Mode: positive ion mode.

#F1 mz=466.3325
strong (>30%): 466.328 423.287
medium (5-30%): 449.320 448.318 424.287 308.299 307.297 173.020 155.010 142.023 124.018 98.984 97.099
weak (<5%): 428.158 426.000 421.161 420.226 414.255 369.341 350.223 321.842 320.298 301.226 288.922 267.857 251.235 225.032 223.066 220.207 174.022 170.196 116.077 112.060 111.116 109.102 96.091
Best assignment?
Ion C23H49NO6P+, likely [M+H]+ of C23H48NO6P; structure open. Eluted at 9.5 min.
Peaks:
97.099 C7H13+
98.984 H4O4P+
155.010 C3H8O5P+
173.020 C3H10O6P+
307.297 C21H39O+
423.287 C21H44O6P+ (C2H5N lost)
448.318 C23H47NO5P+ (H2O lost)
466.328 C23H49NO6P+ (precursor)

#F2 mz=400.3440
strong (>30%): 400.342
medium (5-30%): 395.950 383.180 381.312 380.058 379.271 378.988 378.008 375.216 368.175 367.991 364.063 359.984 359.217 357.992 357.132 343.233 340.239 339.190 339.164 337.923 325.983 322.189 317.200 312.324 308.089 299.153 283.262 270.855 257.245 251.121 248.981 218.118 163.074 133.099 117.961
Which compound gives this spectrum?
Best ion formula, uncertain: C23H46NO4+. Much of the strong signal is not assigned to this ion. Eluted at 9.6 min.

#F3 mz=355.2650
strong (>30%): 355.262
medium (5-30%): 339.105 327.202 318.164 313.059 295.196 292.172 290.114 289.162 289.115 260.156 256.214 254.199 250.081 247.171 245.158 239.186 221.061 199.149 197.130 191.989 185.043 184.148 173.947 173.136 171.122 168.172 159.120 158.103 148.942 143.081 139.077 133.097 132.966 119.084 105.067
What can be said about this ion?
Best ion formula, uncertain: C24H35O2+. A better scan would help confirm this. Much of the strong signal is not assigned to this ion. Eluted at 7.1 min.

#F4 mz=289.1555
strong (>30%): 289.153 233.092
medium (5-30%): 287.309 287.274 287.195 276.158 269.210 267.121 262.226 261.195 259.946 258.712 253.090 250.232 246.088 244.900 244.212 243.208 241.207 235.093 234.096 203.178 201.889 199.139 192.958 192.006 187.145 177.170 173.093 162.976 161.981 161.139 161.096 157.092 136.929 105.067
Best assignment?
Best ion formula, uncertain: C12H27NaO4P+. A better scan would help confirm this. Eluted at 8.9 min.

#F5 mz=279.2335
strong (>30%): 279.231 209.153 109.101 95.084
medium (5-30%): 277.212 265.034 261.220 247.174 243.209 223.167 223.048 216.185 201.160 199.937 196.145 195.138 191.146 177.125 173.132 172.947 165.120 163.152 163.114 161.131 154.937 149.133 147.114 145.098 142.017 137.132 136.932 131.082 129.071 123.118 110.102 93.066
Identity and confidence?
A weak lead: FA 18:3, C18H30O2, [M+H]+. Eluted at 9.3 min.

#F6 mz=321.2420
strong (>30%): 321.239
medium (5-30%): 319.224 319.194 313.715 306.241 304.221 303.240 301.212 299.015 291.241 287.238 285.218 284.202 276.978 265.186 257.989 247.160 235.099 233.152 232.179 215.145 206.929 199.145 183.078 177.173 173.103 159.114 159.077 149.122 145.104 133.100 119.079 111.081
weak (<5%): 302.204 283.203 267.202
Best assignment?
Best ion formula, uncertain: C20H33O3+. A better scan would help confirm this. Eluted at 9.8 min.

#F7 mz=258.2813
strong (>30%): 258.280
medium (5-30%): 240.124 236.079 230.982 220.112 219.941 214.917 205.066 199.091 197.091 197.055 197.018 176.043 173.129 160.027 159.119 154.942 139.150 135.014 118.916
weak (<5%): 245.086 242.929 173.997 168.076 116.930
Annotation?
Best ion formula, uncertain: C16H36NO+. A better scan would help confirm this. Eluted at 9.3 min.

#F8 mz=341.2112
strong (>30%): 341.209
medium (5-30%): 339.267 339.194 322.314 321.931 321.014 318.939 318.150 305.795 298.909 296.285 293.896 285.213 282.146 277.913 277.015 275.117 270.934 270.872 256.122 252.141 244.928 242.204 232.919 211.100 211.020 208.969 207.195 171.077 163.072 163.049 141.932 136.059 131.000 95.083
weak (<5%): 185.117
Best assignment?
Best ion formula, uncertain: C22H29O3+. A better scan would help confirm this. Eluted at 9.2 min.

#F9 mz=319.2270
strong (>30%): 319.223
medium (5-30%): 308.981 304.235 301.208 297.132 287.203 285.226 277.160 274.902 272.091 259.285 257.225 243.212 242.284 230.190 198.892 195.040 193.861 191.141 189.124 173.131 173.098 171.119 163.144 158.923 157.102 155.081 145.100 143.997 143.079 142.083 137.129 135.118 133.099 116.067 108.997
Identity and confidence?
Best ion formula, uncertain: C20H31O3+. Much of the strong signal is not assigned to this ion. Eluted at 9.2 min.

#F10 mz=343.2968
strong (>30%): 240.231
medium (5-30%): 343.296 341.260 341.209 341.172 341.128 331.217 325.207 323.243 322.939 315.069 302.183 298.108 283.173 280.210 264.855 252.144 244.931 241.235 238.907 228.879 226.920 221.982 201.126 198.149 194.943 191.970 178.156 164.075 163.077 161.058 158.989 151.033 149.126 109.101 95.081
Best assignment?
Best ion formula, uncertain: C19H39N2O3+. Eluted at 7.0 min.
Peaks:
109.101 C8H13+
149.126 C6H17N2O2+
198.149 C11H20NO2+
240.231 C15H30NO+
343.296 C19H39N2O3+ (precursor)

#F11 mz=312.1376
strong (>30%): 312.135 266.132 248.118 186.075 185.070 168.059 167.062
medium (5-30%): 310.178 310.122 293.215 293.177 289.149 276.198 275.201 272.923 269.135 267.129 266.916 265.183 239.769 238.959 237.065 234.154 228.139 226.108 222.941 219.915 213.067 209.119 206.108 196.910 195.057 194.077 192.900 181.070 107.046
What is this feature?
Best ion formula, uncertain: C17H18N3O3+. A better scan would help confirm this. Eluted at 7.6 min.

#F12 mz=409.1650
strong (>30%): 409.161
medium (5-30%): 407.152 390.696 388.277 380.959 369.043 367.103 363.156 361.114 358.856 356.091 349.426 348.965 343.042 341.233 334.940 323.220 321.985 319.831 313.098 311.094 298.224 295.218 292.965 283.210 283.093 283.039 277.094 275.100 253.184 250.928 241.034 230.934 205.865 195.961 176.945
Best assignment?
Best ion formula, uncertain: C22H26NaO6+. This ion alone may not settle the call. Eluted at 7.2 min.

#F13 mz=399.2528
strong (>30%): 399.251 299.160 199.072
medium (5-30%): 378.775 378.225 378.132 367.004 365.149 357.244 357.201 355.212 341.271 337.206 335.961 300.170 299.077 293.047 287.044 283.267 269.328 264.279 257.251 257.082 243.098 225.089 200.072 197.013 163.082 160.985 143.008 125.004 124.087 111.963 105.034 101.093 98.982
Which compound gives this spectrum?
[M+H]+ of C18H39O7P; a weak lead is Tri(butoxyethyl)phosphate, CCCCOCCOP(=O)(OCCOCCCC)OCCOCCCC or something close to it. Eluted at 9.6 min.
Chance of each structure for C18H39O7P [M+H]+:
0.66 Tri(butoxyethyl)phosphate, CCCCOCCOP(=O)(OCCOCCCC)OCCOCCCC
0.12 tris[1-(2-methylpropoxy)ethyl] phosphate, CC(C)COC(C)OP(=O)(OC(C)OCC(C)C)OC(C)OCC(C)C
0.22 other
Peaks:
98.982 H4O4P+
105.034 C7H5O+
160.985 CH6O7P+
199.072 C6H16O5P+
225.089 C8H18O5P+
243.098 C8H20O6P+
299.160 C12H28O6P+
357.201 C15H34O7P+ (C3H6 lost)
399.251 C18H40O7P+ (precursor)

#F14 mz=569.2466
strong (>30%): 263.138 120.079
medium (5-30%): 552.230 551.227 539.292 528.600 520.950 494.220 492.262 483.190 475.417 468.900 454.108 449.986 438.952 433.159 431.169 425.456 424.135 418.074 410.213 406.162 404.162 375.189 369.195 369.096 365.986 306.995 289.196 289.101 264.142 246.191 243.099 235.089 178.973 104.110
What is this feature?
Candidate ion formulas, none certain: C28H43O8P2+ (score 0.10, explains 76%). Eluted at 6.2 min.

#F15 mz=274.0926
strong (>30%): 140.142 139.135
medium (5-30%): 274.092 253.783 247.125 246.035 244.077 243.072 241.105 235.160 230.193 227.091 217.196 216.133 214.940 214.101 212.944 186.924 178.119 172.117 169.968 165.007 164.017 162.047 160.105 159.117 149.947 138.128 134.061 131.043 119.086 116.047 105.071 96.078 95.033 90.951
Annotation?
Unassigned. Eluted at 8.2 min.

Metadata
Organism or sample type: Actinomyces bovis
Instrument: maXis
Material: biofilm extract
Study: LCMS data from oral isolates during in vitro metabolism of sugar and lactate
